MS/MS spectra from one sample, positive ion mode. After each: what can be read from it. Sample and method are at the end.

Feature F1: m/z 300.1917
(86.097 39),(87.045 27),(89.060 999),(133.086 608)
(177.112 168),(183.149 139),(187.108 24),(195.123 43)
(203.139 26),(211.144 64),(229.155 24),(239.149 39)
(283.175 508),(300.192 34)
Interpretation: Ion formula probably C14H26N3O4+. Confidence 0.70. RT = 130 s.
Peaks: 300.192 C14H26N3O4+ (precursor); 211.144 C11H19N2O2+ loss of C3H7NO2; 183.149 C10H19N2O+ loss of C4H7NO3

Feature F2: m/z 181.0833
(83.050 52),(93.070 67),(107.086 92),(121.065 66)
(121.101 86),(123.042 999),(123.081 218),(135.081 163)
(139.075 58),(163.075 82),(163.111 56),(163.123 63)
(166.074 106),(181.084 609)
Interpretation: Ion formula probably C8H14NaO3+. This spectrum alone may not be enough to confirm it. Confidence 0.72. RT = 133 s.
Peaks: 181.084 C8H14NaO3+ (precursor); 139.075 C8H11O2+ loss of H3NaO; 123.042 C5H8NaO2+ loss of C3H6O; 121.065 C8H9O+ loss of H5NaO2; 107.086 C8H11+ loss of H3NaO3; 93.070 C7H9+ loss of CH5NaO3; 83.050 C5H7O+ loss of C3H7NaO2

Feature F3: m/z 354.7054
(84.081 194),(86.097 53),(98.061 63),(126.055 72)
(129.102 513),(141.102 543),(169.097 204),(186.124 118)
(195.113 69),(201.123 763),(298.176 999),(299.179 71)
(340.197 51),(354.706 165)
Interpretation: Small ions: 141.102 C7H13N2O+, 129.102 C6H13N2O+, 126.055 C6H8NO2+, 98.061 C5H8NO+, 86.097 C5H12N+, 84.081 C5H10N+. Possible markers: 84.081 (lysine or pipecolate immonium). RT = 138 s

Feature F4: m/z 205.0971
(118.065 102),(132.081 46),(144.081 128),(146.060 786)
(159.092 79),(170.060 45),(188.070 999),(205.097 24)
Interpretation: [M+H]+ of C11H12N2O2, probably Tryptophan, NC(Cc1c[nH]c2ccccc12)C(=O)O. Likely class: Indoles and derivatives. Confidence 0.84. RT = 141 s.
Peaks: 205.097 C11H13N2O2+ (precursor); 188.070 C11H10NO2+ loss of NH3; 170.060 C11H8NO+ loss of H2O + NH3; 159.092 C10H11N2+ tryptophan immonium; 146.060 C9H8NO+ loss of C2H5NO; 144.081 C10H10N+ loss of CH3NO2; 132.081 C9H10N+ from *Cc1c[nH]c2ccccc12; 118.065 C8H8N+ from *c1c[nH]c2ccccc12
Chance of each structure for C11H12N2O2 [M+H]+: Tryptophan, NC(Cc1c[nH]c2ccccc12)C(=O)O (0.84); not listed (0.16)

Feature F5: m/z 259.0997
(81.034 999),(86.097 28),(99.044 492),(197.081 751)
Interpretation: Ion formula probably C12H19O4S+. Another ion of the same compound would help confirm this. Confidence 0.65. RT = 151 s.
Peaks: 197.081 C10H13O4+ loss of C2H6S; 99.044 C5H7O2+ loss of C7H12O2S; 81.034 C5H5O+ loss of C7H14O3S

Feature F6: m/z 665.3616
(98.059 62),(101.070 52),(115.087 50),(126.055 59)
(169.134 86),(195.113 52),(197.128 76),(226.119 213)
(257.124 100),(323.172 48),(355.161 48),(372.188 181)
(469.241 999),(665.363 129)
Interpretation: Small ions: 169.134 C9H17N2O+, 126.055 C6H8NO2+. RT = 155 s

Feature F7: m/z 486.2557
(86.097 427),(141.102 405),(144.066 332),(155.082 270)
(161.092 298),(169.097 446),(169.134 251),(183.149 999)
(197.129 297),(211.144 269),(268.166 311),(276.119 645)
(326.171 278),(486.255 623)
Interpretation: Ion formula probably C21H36N5O8+. This spectrum alone may not be enough to confirm it. Confidence 0.56. RT = 158 s.
Peaks: 486.255 C21H36N5O8+ (precursor); 276.119 C10H18N3O6+; 268.166 C13H22N3O3+; 211.144 C11H19N2O2+; 197.129 C10H17N2O2+; 183.149 C10H19N2O+; 169.134 C9H17N2O+; 169.097 C8H13N2O2+; 161.092 C6H13N2O3+; 155.082 C7H11N2O2+; 144.066 C6H10NO3+; 141.102 C7H13N2O+; 86.097 C5H12N+

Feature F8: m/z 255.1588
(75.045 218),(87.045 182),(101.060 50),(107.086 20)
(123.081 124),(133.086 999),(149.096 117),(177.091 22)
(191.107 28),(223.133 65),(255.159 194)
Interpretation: Ion formula probably C14H23O4+. Confidence 0.82. RT = 170 s.
Peaks: 255.159 C14H23O4+ (precursor); 223.133 C13H19O3+ loss of CH4O; 101.060 C5H9O2+ loss of C9H14O2; 87.045 C4H7O2+ loss of C10H16O2; 75.045 C3H7O2+ loss of C11H16O2

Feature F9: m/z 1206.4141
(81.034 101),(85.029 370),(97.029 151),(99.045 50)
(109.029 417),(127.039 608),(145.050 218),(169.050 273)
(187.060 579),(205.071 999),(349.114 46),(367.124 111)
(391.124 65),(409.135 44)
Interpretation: Small ions: 127.039 C6H7O3+, 109.029 C6H5O2+, 97.029 C5H5O2+, 85.029 C4H5O2+, 81.034 C5H5O+. RT = 172 s

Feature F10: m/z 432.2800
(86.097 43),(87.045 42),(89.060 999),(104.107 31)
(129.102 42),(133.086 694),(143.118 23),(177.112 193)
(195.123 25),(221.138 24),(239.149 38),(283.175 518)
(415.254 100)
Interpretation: Tentatively Nonaethylene glycol, OCCOCCOCCOCCOCCOCCOCCOCCOCCO (C18H38O10, [M+NH4]+). Likely class: Organooxygen compounds. Confidence 0.55. RT = 173 s.
Peaks: 283.175 C12H27O7+ loss of C6H15NO3; 177.112 C8H17O4+; 89.060 C4H9O2+; 87.045 C4H7O2+
Chance of each structure for C18H38O10 [M+NH4]+: Nonaethylene glycol, OCCOCCOCCOCCOCCOCCOCCOCCOCCO (0.55); not listed (0.45)

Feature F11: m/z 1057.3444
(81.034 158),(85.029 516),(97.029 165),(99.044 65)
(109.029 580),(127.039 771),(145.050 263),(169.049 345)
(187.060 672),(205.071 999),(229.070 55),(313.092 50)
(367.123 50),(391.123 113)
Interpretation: Small ions: 127.039 C6H7O3+, 109.029 C6H5O2+, 99.044 C5H7O2+, 97.029 C5H5O2+, 85.029 C4H5O2+, 81.034 C5H5O+. RT = 182 s

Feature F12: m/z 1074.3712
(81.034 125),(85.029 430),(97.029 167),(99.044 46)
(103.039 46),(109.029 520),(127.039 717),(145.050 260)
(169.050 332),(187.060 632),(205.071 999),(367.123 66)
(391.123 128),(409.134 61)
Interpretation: Small ions: 127.039 C6H7O3+, 109.029 C6H5O2+, 97.029 C5H5O2+, 85.029 C4H5O2+, 81.034 C5H5O+. RT = 183 s

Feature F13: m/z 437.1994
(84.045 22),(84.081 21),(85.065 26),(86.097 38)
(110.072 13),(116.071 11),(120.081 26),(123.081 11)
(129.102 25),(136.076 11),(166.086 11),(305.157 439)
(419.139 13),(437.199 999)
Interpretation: Neutral losses: C5H8O4 to 305.157. Small ions: 129.102 C6H13N2O+, 120.081 C8H10N+, 86.097 C5H12N+, 85.065 C5H9O+. RT = 185 s

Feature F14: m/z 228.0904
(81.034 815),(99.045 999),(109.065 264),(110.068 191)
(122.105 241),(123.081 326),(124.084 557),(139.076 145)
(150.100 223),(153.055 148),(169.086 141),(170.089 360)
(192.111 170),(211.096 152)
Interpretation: Small ions: 109.065 C7H9O+, 81.034 C5H5O+. RT = 188 s

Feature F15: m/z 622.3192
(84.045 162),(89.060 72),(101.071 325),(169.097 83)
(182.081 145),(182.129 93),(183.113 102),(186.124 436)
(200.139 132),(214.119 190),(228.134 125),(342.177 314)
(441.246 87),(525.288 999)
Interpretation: Small ions: 169.097 C8H13N2O2+, 101.071 C4H9N2O+, 89.060 C4H9O2+, 84.045 C4H6NO+. Possible markers: 84.045 (glutamate or glutamine fragment). RT = 215 s

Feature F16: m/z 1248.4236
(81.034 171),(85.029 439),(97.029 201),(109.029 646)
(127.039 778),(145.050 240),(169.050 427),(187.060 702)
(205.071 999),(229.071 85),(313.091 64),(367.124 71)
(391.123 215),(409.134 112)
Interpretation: Small ions: 127.039 C6H7O3+, 109.029 C6H5O2+, 97.029 C5H5O2+, 85.029 C4H5O2+, 81.034 C5H5O+. RT = 220 s

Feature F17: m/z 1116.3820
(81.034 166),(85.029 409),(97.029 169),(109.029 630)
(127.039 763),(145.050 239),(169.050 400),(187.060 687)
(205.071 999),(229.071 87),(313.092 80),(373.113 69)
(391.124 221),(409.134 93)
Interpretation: Small ions: 127.039 C6H7O3+, 109.029 C6H5O2+, 97.029 C5H5O2+, 85.029 C4H5O2+, 81.034 C5H5O+. RT = 222 s

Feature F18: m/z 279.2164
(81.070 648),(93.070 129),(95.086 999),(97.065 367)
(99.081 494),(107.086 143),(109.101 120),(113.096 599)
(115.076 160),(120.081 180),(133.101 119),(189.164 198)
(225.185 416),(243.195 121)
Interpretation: Tentative formulas, best first: C14H31O5+ (77% of fragment height). The first would be C14H30O5 as [M+H]+. Under C14H31O5+: assigned ions: 243.195 C14H27O3+, 225.185 C14H25O2+, 189.164 C14H21+, 115.076 C6H11O2+, 113.096 C7H13O+, 109.101 C8H13+, 107.086 C8H11+, 99.081 C6H11O+, 97.065 C6H9O+, 95.086 C7H11+, 93.070 C7H9+, 81.070 C6H9+. Neutral losses: 2 H2O to 243.195, 3 H2O to 225.185. RT = 224 s

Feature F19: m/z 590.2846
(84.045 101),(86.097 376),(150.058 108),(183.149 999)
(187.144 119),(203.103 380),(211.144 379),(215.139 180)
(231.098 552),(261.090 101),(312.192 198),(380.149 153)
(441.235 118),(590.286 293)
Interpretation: Small ions: 86.097 C5H12N+, 84.045 C4H6NO+. Possible markers: 86.097 (leucine or isoleucine immonium). RT = 224 s

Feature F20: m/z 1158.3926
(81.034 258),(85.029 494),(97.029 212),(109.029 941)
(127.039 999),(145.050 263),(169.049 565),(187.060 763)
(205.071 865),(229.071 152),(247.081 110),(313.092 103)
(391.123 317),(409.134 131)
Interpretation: Small ions: 127.039 C6H7O3+, 109.029 C6H5O2+, 97.029 C5H5O2+, 85.029 C4H5O2+, 81.034 C5H5O+. RT = 263 s

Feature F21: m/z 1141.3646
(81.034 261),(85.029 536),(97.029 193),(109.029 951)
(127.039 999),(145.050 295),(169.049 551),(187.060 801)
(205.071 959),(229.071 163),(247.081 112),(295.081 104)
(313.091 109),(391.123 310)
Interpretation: Small ions: 127.039 C6H7O3+, 109.029 C6H5O2+, 97.029 C5H5O2+, 85.029 C4H5O2+, 81.034 C5H5O+. RT = 267 s

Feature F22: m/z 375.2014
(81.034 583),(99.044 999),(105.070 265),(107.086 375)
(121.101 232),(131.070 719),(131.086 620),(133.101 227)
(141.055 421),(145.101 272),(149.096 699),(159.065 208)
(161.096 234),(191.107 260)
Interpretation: Likely formula C18H30O8 ([M+H]+, ion C18H31O8+). Confidence 0.82. RT = 279 s.
Peaks: 191.107 C12H15O2+ loss of C6H16O6; 161.096 C11H13O+; 159.065 C7H11O4+; 145.101 C11H13+; 141.055 C7H9O3+; 131.086 C10H11+; 131.070 C6H11O3+; 107.086 C8H11+; 105.070 C8H9+; 99.044 C5H7O2+; 81.034 C5H5O+

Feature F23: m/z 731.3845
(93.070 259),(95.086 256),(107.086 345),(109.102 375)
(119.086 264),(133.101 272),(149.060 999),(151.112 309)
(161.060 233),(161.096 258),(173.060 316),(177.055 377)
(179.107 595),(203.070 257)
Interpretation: Small ions: 151.112 C10H15O+, 119.086 C9H11+, 109.102 C8H13+, 107.086 C8H11+, 95.086 C7H11+, 93.070 C7H9+. RT = 279 s

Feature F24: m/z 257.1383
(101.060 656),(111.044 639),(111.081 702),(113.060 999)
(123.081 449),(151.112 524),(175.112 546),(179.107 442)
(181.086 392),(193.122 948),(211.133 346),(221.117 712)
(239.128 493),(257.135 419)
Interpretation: Likely formula C13H20O5 ([M+H]+, ion C13H21O5+). Confidence 0.85. RT = 298 s.
Peaks: 221.117 C13H17O3+ loss of 2 H2O; 211.133 C12H19O3+ loss of CH2O2; 193.122 C12H17O2+ loss of CH2O2 + H2O; 181.086 C10H13O3+ loss of C3H8O2; 179.107 C11H15O2+ loss of C2H6O3; 175.112 C12H15O+ loss of CH6O4; 151.112 C10H15O+ loss of C3H6O4; 113.060 C6H9O2+ loss of C7H12O3; 111.081 C7H11O+ loss of C6H10O4; 111.044 C6H7O2+ loss of C7H14O3; 101.060 C5H9O2+ loss of C8H12O3
Chance of each structure for C13H20O5 [M+H]+: CC1CC(C)(C2OC(=O)C(C)C(O)C2C)OC1=O (0.10); not listed (0.90)

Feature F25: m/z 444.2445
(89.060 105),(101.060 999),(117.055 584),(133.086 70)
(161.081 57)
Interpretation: Tentatively COC(=O)COCCOCCOCCOCCOCCOCCOCC(=O)OC (C18H34O11, [M+NH4]+). Likely class: Carboxylic acids and derivatives. Confidence 0.63. RT = 312 s.
Peaks: 161.081 C7H13O4+; 117.055 C5H9O3+; 101.060 C5H9O2+; 89.060 C4H9O2+
Chance of each structure for C18H34O11 [M+NH4]+: COC(=O)COCCOCCOCCOCCOCCOCCOCC(=O)OC (0.63); O=C(O)CCOCCOCCOCCOCCOCCOCCOCCC(=O)O (0.09); not listed (0.28)

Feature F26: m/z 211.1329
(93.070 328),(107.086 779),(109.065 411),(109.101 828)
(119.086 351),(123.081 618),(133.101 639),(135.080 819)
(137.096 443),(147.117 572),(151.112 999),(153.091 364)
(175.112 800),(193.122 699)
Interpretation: Likely formula C12H18O3 ([M+H]+, ion C12H19O3+). Confidence 0.74. RT = 321 s.
Peaks: 193.122 C12H17O2+ loss of H2O; 175.112 C12H15O+ loss of 2 H2O; 153.091 C9H13O2+ loss of C3H6O; 151.112 C10H15O+ loss of C2H4O2; 119.086 C9H11+ loss of C3H8O3; 109.101 C8H13+ loss of C4H6O3; 109.065 C7H9O+ loss of C5H10O2; 107.086 C8H11+ loss of C4H8O3; 93.070 C7H9+ loss of C5H10O3

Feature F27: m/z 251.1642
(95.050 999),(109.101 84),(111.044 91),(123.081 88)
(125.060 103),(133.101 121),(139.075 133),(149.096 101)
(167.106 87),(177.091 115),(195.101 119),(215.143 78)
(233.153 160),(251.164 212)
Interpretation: Likely formula C15H22O3 ([M+H]+, ion C15H23O3+). Confidence 0.76. RT = 339 s.
Peaks: 251.164 C15H23O3+ (precursor); 233.153 C15H21O2+ loss of H2O; 215.143 C15H19O+ loss of 2 H2O; 195.101 C11H15O3+ loss of C4H8; 177.091 C11H13O2+ loss of C4H10O; 167.106 C10H15O2+ loss of C5H8O; 139.075 C8H11O2+ loss of C7H12O; 125.060 C7H9O2+ loss of C8H14O; 111.044 C6H7O2+ loss of C9H16O; 109.101 C8H13+ loss of C7H10O3; 95.050 C6H7O+ loss of C9H16O2

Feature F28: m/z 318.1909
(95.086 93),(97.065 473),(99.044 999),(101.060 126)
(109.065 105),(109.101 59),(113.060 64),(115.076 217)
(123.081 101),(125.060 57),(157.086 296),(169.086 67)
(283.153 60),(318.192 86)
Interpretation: Likely formula C15H24O6 ([M+NH4]+, ion C15H28NO6+). Confidence 0.87. RT = 359 s.
Peaks: 318.192 C15H28NO6+ (precursor); 169.086 C9H13O3+ loss of C6H15NO3; 157.086 C8H13O3+ loss of C7H15NO3; 125.060 C7H9O2+ loss of C8H19NO4; 115.076 C6H11O2+; 113.060 C6H9O2+; 109.101 C8H13+; 109.065 C7H9O+; 101.060 C5H9O2+; 99.044 C5H7O2+; 97.065 C6H9O+; 95.086 C7H11+
Chance of each structure for C15H24O6 [M+NH4]+: CC=COC1C(C2COC(C)(C)O2)OC2OC(C)(C)OC21 (0.10); not listed (0.90)

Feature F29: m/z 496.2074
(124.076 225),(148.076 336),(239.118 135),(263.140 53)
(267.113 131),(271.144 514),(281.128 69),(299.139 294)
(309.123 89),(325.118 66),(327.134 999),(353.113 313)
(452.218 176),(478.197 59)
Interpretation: Likely formula C26H29N3O7 ([M+H]+, ion C26H30N3O7+). RT = 360 s

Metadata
Source given for the study: environmental samples
Mass spectrometer: Q Exactive
Material: seawater dissolved organic matter
Extract: PPL solid-phase extraction
Title: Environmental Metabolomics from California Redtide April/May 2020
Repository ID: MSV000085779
